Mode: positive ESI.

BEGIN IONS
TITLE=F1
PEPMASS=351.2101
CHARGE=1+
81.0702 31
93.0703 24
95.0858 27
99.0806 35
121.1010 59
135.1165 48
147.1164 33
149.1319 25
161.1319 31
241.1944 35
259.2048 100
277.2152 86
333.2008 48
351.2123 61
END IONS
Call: Losses from the precursor: H2O to 333.2008. Low-mass fragments fit 161.1319 C12H17+, 149.1319 C11H17+, 147.1164 C11H15+, 135.1165 C10H15+, 121.1010 C9H13+, 99.0806 C6H11O+, 95.0858 C7H11+, 81.0702 C6H9+. Observed at 12.0 min.

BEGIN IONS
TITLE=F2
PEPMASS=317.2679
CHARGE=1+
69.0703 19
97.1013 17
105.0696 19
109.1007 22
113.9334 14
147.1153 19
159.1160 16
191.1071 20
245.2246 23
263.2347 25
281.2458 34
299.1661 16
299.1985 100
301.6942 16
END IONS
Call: Ion formula C18H37O4+; adduct and structure open. Observed at 12.2 min.

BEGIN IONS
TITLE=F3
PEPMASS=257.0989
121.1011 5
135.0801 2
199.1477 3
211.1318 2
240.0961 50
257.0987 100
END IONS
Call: Candidate ion formulas, none certain: C16H17OS+ 0.72. Assuming C16H17OS+: peaks explained: 135.0801 C9H11O+, 121.1011 C9H13+. Observed at 13.1 min.

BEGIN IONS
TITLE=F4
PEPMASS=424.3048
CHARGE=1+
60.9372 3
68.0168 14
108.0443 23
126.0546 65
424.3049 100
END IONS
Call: C24H42NO5+; most likely C24H41NO5 as [M+H]+. No structure assigned. (p = 0.77). Observed at 13.8 min.
Ranked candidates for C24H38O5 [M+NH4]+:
  3-alpha-7-beta-12-keto, CC(CCC(=O)O)C1CCC2C3C(O)CC4CC(O)CCC4(C)C3CC(=O)C12C, p=0.10
  not listed, p=0.90
Assigned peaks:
  424.3049 precursor
  126.0546 C6H8NO2+
  108.0443 C6H6NO+

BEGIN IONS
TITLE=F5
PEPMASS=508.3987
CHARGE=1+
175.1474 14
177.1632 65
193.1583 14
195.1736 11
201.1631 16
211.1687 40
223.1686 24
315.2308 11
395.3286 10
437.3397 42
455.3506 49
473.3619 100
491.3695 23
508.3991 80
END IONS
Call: Best ion formula, uncertain: C30H54NO5+. The call may need more than this one scan. (p = 0.66). Observed at 14.9 min.
Assigned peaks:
  508.3991 precursor
  473.3619 C30H49O4+
  455.3506 C30H47O3+
  437.3397 C30H45O2+
  223.1686 C14H23O2+
  211.1687 C13H23O2+
  201.1631 C15H21+
  195.1736 C13H23O+
  193.1583 C13H21O+
  177.1632 C13H21+
  175.1474 C13H19+

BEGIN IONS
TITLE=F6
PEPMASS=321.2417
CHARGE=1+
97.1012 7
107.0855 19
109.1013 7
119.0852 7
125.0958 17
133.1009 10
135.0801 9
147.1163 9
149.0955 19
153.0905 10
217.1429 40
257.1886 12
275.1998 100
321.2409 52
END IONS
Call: A weak lead: FA 18:4;O ethyl ester, C20H32O3, [M+H]+. (p = 0.59). Observed at 15.3 min.
Assigned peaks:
  321.2409 precursor
  275.1998 C18H27O2+
  153.0905 C9H13O2+
  149.0955 C10H13O+
  147.1163 C11H15+
  135.0801 C9H11O+
  133.1009 C10H13+
  125.0958 C8H13O+
  119.0852 C9H11+
  109.1013 C8H13+
  107.0855 C8H11+
  97.1012 C7H13+

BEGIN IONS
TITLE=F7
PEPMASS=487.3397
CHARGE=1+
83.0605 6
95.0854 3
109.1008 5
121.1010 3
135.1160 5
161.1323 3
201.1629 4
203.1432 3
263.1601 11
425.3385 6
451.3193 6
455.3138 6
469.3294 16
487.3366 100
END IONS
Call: Losses from the precursor: H2O to 469.3294, CH4O to 455.3138, 2 H2O to 451.3193. Low-mass fragments fit 161.1323 C12H17+, 121.1010 C9H13+, 109.1008 C8H13+, 95.0854 C7H11+, 83.0605 C4H7N2+. Observed at 15.5 min.

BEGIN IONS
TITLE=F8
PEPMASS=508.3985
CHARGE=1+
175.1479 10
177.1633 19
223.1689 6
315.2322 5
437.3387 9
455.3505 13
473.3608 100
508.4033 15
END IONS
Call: Best ion formula, uncertain: C30H54NO5+. The call may need more than this one scan. (p = 0.66). Observed at 16.4 min.
Assigned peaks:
  508.4033 precursor
  473.3608 C30H49O4+
  455.3505 C30H47O3+
  223.1689 C14H23O2+
  177.1633 C13H21+
  175.1479 C13H19+

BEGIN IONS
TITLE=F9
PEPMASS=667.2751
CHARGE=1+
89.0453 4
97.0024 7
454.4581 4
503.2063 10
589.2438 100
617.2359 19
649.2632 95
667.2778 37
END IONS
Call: C37H39N4O8+; most likely C37H38N4O8 as [M+H]+. No structure assigned. Likely class: Tetrapyrroles and derivatives. (p = 0.75). Observed at 16.5 min.
Assigned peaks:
  667.2778 precursor
  649.2632 C37H37N4O7+
  589.2438 C35H33N4O5+
  97.0024 C3HN2O2+

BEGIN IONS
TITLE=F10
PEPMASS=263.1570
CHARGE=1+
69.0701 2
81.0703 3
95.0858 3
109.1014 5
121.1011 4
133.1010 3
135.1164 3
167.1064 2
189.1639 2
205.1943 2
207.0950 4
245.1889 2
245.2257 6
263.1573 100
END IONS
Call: Best ion formula, uncertain: C15H23N2S+. The call may need more than this one scan. (p = 0.84). Observed at 16.5 min.
Ranked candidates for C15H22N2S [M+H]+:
  N,N-dibutyl-1,3-benzothiazol-2-amine, CCCCN(CCCC)c1nc2ccccc2s1, p=0.36
  not listed, p=0.64
Assigned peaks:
  263.1573 precursor
  207.0950 C11H15N2S+
  189.1639 C14H21+
  135.1164 C10H15+
  133.1010 C10H13+
  121.1011 C9H13+
  109.1014 C8H13+
  95.0858 C7H11+
  81.0703 C6H9+
  69.0701 C5H9+

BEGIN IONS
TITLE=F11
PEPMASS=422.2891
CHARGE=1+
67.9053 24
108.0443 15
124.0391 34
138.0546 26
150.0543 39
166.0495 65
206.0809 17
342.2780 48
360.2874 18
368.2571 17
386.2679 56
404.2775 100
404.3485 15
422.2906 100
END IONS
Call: Ion formula C24H40NO5+; adduct and structure open. (p = 0.99). Observed at 17.1 min.
Assigned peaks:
  422.2906 precursor
  386.2679 C24H36NO3+
  368.2571 C24H34NO2+
  342.2780 C23H36NO+
  206.0809 C11H12NO3+
  166.0495 C8H8NO3+
  150.0543 C8H8NO2+
  138.0546 C7H8NO2+
  124.0391 C6H6NO2+
  108.0443 C6H6NO+

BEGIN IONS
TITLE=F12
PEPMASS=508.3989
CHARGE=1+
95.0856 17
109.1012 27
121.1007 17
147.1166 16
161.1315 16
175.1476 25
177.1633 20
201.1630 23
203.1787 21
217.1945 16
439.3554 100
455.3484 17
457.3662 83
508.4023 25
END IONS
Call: C30H54NO5+; most likely C30H50O5 as [M+NH4]+. No structure assigned. (p = 0.92). Observed at 17.2 min.
Assigned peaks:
  508.4023 precursor
  217.1945 C16H25+
  203.1787 C15H23+
  201.1630 C15H21+
  177.1633 C13H21+
  175.1476 C13H19+
  161.1315 C12H17+
  147.1166 C11H15+
  121.1007 C9H13+
  109.1012 C8H13+
  95.0856 C7H11+

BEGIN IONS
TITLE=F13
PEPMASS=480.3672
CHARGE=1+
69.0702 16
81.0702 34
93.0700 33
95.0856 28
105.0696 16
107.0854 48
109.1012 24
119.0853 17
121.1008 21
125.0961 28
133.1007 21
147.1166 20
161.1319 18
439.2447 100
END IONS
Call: C28H50NO5+; most likely C28H46O5 as [M+NH4]+. No structure assigned. (p = 0.84). Observed at 17.5 min.
Assigned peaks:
  161.1319 C12H17+
  147.1166 C11H15+
  133.1007 C10H13+
  125.0961 C8H13O+
  121.1008 C9H13+
  119.0853 C9H11+
  109.1012 C8H13+
  107.0854 C8H11+
  105.0696 C8H9+
  95.0856 C7H11+
  93.0700 C7H9+
  81.0702 C6H9+
  69.0702 C5H9+

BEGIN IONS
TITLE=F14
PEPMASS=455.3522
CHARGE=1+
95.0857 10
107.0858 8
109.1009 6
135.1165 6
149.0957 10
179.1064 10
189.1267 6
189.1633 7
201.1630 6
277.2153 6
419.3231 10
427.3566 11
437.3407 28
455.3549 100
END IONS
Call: Losses from the precursor: CO to 427.3566. Candidate ion formulas, none certain: C30H47O3+ 0.89. Assuming C30H47O3+: assigned ions: 437.3407 C30H45O2+, 427.3566 C29H47O2+, 277.2153 C18H29O2+, 201.1630 C15H21+, 189.1633 C14H21+, 189.1267 C13H17O+, 179.1064 C11H15O2+, 149.0957 C10H13O+, 135.1165 C10H15+, 109.1009 C8H13+, 107.0858 C8H11+, 95.0857 C7H11+. Observed at 17.5 min.

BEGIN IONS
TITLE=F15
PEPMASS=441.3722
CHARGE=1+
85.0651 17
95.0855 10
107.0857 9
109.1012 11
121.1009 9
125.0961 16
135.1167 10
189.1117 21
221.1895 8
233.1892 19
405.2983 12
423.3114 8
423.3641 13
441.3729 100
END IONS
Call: Ion formula C30H49O2+; adduct and structure open. (p = 0.99). Observed at 17.8 min.
Assigned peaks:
  441.3729 precursor
  233.1892 C16H25O+
  221.1895 C15H25O+
  135.1167 C10H15+
  125.0961 C8H13O+
  121.1009 C9H13+
  109.1012 C8H13+
  107.0857 C8H11+
  95.0855 C7H11+
  85.0651 C5H9O+

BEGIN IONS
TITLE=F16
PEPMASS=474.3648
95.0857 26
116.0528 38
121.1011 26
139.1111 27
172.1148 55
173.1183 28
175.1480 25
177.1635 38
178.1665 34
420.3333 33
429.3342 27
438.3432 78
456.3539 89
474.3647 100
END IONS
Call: Ion formula C30H49O4+; adduct and structure open. The selected precursor is its M+1 isotope peak. Observed at 18.0 min.

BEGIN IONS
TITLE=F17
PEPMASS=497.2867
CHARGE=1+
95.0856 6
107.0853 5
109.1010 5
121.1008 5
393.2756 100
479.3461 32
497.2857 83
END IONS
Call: Best ion formula, uncertain: C28H42NaO6+. (p = 0.74). Observed at 18.1 min.
Assigned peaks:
  497.2857 precursor
  393.2756 C25H38NaO2+
  121.1008 C9H13+
  109.1010 C8H13+
  107.0853 C8H11+
  95.0856 C7H11+

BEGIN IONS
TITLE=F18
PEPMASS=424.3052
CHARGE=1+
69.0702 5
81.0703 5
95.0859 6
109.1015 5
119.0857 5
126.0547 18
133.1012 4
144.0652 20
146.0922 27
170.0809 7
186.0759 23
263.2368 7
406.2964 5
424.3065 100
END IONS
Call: Best ion formula, uncertain: C24H42NO5+. (p = 0.80). Observed at 18.4 min.
Assigned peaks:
  424.3065 precursor
  263.2368 C18H31O+
  186.0759 C8H12NO4+
  170.0809 C8H12NO3+
  144.0652 C6H10NO3+
  133.1012 C10H13+
  126.0547 C6H8NO2+
  119.0857 C9H11+
  109.1015 C8H13+
  95.0859 C7H11+
  81.0703 C6H9+
  69.0702 C5H9+

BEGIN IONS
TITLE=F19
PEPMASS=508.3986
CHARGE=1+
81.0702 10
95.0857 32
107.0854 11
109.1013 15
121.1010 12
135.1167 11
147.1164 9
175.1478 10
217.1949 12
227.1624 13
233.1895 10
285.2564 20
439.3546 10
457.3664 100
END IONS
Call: Best ion formula, uncertain: C30H54NO5+. (p = 0.84). Observed at 18.4 min.
Assigned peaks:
  285.2564 C21H33+
  233.1895 C16H25O+
  217.1949 C16H25+
  175.1478 C13H19+
  147.1164 C11H15+
  135.1167 C10H15+
  121.1010 C9H13+
  109.1013 C8H13+
  107.0854 C8H11+
  95.0857 C7H11+
  81.0702 C6H9+

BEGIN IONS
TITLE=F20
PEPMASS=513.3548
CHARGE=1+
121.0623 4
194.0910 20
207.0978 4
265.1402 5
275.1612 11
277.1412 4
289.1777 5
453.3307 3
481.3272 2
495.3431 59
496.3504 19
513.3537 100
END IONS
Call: Best ion formula, uncertain: C30H50NaO5+. (p = 0.55). Observed at 18.5 min.
Assigned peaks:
  513.3537 precursor
  496.3504 C30H49NaO4+•
  495.3431 C30H48NaO4+
  481.3272 C29H46NaO4+
  289.1777 C16H26NaO3+
  277.1412 C14H22NaO4+
  275.1612 C15H24NaO3+
  265.1402 C13H22NaO4+
  121.0623 C6H10NaO+

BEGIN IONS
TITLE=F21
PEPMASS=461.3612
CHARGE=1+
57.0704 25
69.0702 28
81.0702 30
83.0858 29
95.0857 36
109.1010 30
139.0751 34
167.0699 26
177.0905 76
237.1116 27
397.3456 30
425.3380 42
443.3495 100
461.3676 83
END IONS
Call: Losses from the precursor: CH2O2 + H2O to 397.3456. Low-mass fragments fit 139.0751 C8H11O2+, 109.1010 C8H13+, 95.0857 C7H11+, 83.0858 C6H11+, 81.0702 C6H9+, 69.0702 C5H9+. Observed at 18.9 min.

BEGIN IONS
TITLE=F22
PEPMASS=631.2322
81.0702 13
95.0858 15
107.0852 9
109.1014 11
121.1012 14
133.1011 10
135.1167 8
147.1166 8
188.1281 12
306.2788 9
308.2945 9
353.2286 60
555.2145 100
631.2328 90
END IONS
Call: Low-mass fragments fit 147.1166 C11H15+, 135.1167 C10H15+, 133.1011 C10H13+, 121.1012 C9H13+, 109.1014 C8H13+, 107.0852 C8H11+, 95.0858 C7H11+, 81.0702 C6H9+. Observed at 19.3 min.

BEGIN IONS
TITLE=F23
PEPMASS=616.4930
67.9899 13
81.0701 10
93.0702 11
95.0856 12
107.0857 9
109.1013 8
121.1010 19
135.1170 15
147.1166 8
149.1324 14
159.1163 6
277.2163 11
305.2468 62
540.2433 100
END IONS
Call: Low-mass fragments fit 159.1163 C12H15+, 149.1324 C11H17+, 147.1166 C11H15+, 135.1170 C10H15+, 121.1010 C9H13+, 109.1013 C8H13+, 107.0857 C8H11+, 95.0856 C7H11+, 93.0702 C7H9+, 81.0701 C6H9+. Observed at 19.6 min.

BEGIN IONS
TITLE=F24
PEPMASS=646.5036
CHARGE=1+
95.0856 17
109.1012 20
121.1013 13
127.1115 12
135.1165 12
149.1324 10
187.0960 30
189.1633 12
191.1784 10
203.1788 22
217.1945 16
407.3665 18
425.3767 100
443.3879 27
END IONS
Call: Candidate ion formulas, none certain: C39H68NO6+ 0.86. If right, neutral C39H64O6, [M+NH4]+. Assuming C39H68NO6+: assigned ions: 443.3879 C30H51O2+, 425.3767 C30H49O+, 407.3665 C30H47+, 217.1945 C16H25+, 203.1788 C15H23+, 191.1784 C14H23+, 189.1633 C14H21+, 187.0960 C9H15O4+, 149.1324 C11H17+, 135.1165 C10H15+, 127.1115 C8H15O+, 121.1013 C9H13+, 109.1012 C8H13+, 95.0856 C7H11+. Observed at 19.7 min.

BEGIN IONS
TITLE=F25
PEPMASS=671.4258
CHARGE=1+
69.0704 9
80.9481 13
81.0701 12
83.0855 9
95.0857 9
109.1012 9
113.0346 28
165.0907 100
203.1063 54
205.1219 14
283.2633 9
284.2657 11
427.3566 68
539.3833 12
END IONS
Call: Losses from the precursor: C5H8O4 to 539.3833. Low-mass fragments fit 165.0907 C10H13O2+, 113.0346 C4H5N2O2+, 109.1012 C8H13+, 95.0857 C7H11+, 83.0855 C6H11+, 81.0701 C6H9+. Candidate ion formulas, none certain: C38H59N2O8+ 0.09. Observed at 20.1 min.

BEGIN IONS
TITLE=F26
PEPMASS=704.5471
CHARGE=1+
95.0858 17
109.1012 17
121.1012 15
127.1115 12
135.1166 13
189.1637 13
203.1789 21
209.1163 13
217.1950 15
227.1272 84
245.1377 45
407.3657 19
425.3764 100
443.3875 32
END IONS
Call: Low-mass fragments fit 135.1166 C10H15+, 127.1115 C8H15O+, 121.1012 C9H13+, 109.1012 C8H13+, 95.0858 C7H11+. Observed at 20.3 min.

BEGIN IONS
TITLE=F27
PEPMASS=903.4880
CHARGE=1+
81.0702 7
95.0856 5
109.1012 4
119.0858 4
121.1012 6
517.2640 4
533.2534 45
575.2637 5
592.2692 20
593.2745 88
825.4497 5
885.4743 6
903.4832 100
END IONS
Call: Low-mass fragments fit 121.1012 C9H13+, 95.0856 C7H11+, 81.0702 C6H9+. Observed at 20.4 min.

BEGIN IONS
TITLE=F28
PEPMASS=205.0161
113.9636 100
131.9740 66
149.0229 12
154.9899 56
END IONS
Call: Probably not a sample metabolite as such: iron adduct ion, FeC7H9N4+. (p = 0.87). Observed at 20.7 min.

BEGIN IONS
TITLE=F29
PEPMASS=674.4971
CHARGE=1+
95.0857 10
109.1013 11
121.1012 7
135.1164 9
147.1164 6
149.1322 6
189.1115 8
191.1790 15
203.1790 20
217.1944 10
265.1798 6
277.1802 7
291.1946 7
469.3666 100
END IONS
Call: Best ion formula, uncertain: C40H68NO7+. (p = 0.55). Observed at 21.0 min.
Assigned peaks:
  469.3666 C31H49O3+
  291.1946 C18H27O3+
  277.1802 C17H25O3+
  265.1798 C16H25O3+
  217.1944 C16H25+
  203.1790 C15H23+
  191.1790 C14H23+
  189.1115 C9H17O4+
  149.1322 C11H17+
  147.1164 C11H15+
  135.1164 C10H15+
  121.1012 C9H13+
  109.1013 C8H13+
  95.0857 C7H11+

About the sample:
Species: Solanum cladotrichum
Acquired on: Q Exactive Plus
Study design: Herbarium leaf specimens from 15 Solanum species were profiled by untargeted LC-MS/MS. The design is a survey of species chemistry, with no treatment groups.
Preparation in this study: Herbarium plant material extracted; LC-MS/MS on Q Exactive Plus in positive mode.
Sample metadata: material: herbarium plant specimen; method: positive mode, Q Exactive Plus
Study: RFA Herbarium Solanum samples 2018
MassIVE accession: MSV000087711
